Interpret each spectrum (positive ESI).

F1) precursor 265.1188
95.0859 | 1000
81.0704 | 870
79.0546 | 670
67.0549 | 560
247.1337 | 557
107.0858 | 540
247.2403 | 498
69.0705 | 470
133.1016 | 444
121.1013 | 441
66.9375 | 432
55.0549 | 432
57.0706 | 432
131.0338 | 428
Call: Best ion formula, uncertain: C13H17N2O4+. Retention time: 8.8 min.
Fragment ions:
  m/z 55.0549 C4H7+
  m/z 57.0706 C4H9+
  m/z 67.0549 C5H7+
  m/z 69.0705 C5H9+
  m/z 79.0546 C6H7+
  m/z 81.0704 C6H9+
  m/z 95.0859 C7H11+
  m/z 107.0858 C8H11+
  m/z 121.1013 C9H13+
  m/z 131.0338 C5H7O4+
  m/z 133.1016 C10H13+

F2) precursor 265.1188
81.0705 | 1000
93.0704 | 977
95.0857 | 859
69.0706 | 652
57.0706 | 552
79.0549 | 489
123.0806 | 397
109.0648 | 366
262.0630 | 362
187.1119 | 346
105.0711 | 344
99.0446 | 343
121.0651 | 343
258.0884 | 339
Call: Best ion formula, uncertain: C13H17N2O4+. Retention time: 8.8 min.
Possible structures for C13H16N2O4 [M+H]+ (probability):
  tert-butyl 6-nitro-2,3-dihydroindole-1-carboxylate, CC(C)(C)OC(=O)N1CCc2ccc([N+](=O)[O-])cc21 0.30
  other 0.70
Fragment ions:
  m/z 57.0706 C4H9+
  m/z 69.0706 C5H9+
  m/z 79.0549 C6H7+
  m/z 81.0705 C6H9+
  m/z 93.0704 C7H9+
  m/z 95.0857 C7H11+
  m/z 99.0446 C5H7O2+
  m/z 109.0648 C7H9O+
  m/z 121.0651 C8H9O+
  m/z 123.0806 C8H11O+

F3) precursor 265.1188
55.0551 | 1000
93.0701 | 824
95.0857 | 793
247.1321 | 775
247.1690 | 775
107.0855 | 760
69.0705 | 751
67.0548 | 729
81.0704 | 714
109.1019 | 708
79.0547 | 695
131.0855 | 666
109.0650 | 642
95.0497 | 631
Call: Best ion formula, uncertain: C13H17N2O4+. Retention time: 8.8 min.
Fragment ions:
  m/z 55.0551 C4H7+
  m/z 67.0548 C5H7+
  m/z 69.0705 C5H9+
  m/z 79.0547 C6H7+
  m/z 81.0704 C6H9+
  m/z 93.0701 C7H9+
  m/z 95.0497 C6H7O+
  m/z 95.0857 C7H11+
  m/z 107.0855 C8H11+
  m/z 109.0650 C7H9O+
  m/z 109.1019 C8H13+
  m/z 131.0855 C10H11+

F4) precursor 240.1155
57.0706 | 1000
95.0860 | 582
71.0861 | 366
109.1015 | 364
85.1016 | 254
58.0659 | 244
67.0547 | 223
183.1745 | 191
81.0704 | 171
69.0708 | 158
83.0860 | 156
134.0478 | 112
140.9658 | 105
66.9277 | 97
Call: Best ion formula, uncertain: C13H19ClNO+. Retention time: 8.9 min.
Fragment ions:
  m/z 57.0706 C4H9+
  m/z 58.0659 C3H8N+
  m/z 67.0547 C5H7+
  m/z 69.0708 C5H9+
  m/z 71.0861 C5H11+
  m/z 81.0704 C6H9+
  m/z 83.0860 C6H11+
  m/z 85.1016 C6H13+
  m/z 95.0860 C7H11+
  m/z 109.1015 C8H13+

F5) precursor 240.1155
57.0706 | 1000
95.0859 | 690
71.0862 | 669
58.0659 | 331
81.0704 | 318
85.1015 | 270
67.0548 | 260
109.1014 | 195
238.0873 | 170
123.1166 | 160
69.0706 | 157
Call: Best ion formula, uncertain: C13H19ClNO+. Retention time: 8.9 min.
Fragment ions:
  m/z 57.0706 C4H9+
  m/z 58.0659 C3H8N+
  m/z 67.0548 C5H7+
  m/z 69.0706 C5H9+
  m/z 71.0862 C5H11+
  m/z 81.0704 C6H9+
  m/z 85.1015 C6H13+
  m/z 95.0859 C7H11+
  m/z 109.1014 C8H13+
  m/z 123.1166 C9H15+

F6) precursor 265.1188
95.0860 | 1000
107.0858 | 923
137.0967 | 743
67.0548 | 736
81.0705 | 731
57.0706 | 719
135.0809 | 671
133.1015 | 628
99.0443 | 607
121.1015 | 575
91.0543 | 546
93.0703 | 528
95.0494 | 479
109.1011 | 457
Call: C13H17N2O4+; most likely C13H16N2O4 as [M+H]+. No structure assigned. Retention time: 8.9 min.
Fragment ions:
  m/z 57.0706 C4H9+
  m/z 67.0548 C5H7+
  m/z 81.0705 C6H9+
  m/z 91.0543 C7H7+
  m/z 93.0703 C7H9+
  m/z 95.0494 C6H7O+
  m/z 95.0860 C7H11+
  m/z 99.0443 C5H7O2+
  m/z 107.0858 C8H11+
  m/z 109.1011 C8H13+
  m/z 121.1015 C9H13+
  m/z 133.1015 C10H13+
  m/z 135.0809 C9H11O+
  m/z 137.0967 C9H13O+

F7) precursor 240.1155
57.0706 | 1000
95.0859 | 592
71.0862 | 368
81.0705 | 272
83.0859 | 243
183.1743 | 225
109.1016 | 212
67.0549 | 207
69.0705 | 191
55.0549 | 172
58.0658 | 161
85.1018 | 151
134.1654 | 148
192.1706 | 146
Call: Best ion formula, uncertain: C13H19ClNO+. Retention time: 8.9 min.
Fragment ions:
  m/z 55.0549 C4H7+
  m/z 57.0706 C4H9+
  m/z 58.0658 C3H8N+
  m/z 67.0549 C5H7+
  m/z 69.0705 C5H9+
  m/z 71.0862 C5H11+
  m/z 81.0705 C6H9+
  m/z 83.0859 C6H11+
  m/z 85.1018 C6H13+
  m/z 95.0859 C7H11+
  m/z 109.1016 C8H13+

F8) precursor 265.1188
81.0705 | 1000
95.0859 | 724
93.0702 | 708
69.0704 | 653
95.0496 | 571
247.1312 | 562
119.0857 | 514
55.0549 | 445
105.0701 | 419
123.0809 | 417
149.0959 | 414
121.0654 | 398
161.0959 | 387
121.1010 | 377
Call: Best ion formula, uncertain: C13H17N2O4+. Retention time: 8.9 min.
Fragment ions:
  m/z 55.0549 C4H7+
  m/z 69.0704 C5H9+
  m/z 81.0705 C6H9+
  m/z 93.0702 C7H9+
  m/z 95.0496 C6H7O+
  m/z 95.0859 C7H11+
  m/z 105.0701 C8H9+
  m/z 119.0857 C9H11+
  m/z 121.0654 C8H9O+
  m/z 121.1010 C9H13+
  m/z 123.0809 C8H11O+
  m/z 149.0959 C10H13O+
  m/z 161.0959 C11H13O+

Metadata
Source given for the study: chemicals
Acquired on: Q Exactive Plus
Preparation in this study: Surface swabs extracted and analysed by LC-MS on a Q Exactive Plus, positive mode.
Sample metadata: setting: water fountain; method: positive mode, Q Exactive Plus; material: surface swab
Project: 06242021-swab-project- -run-by
